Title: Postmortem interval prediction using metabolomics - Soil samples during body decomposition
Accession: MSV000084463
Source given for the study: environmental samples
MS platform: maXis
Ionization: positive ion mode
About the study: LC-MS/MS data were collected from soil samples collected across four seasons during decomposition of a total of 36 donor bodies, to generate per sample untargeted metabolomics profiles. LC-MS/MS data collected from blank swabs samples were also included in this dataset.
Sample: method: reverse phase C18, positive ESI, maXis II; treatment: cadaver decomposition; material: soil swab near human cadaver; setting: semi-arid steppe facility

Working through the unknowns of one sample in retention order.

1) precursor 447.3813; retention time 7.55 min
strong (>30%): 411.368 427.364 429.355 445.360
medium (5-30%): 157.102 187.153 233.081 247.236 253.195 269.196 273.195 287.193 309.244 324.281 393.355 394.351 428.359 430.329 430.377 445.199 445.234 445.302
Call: Tentative composition C29H51O3+. This scan alone may not settle the call. Some main peaks are unassigned, so the spectrum may be mixed.

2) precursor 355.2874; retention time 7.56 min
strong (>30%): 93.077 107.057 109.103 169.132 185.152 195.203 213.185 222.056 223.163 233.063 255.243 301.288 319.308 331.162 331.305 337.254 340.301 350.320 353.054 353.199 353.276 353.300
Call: Tentative composition C21H39O4+. This scan alone may not settle the call.

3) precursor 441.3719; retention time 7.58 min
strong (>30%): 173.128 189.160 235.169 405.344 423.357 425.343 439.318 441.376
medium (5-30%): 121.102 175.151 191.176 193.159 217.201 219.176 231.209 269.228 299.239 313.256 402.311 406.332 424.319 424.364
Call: Tentative composition C30H49O2+.
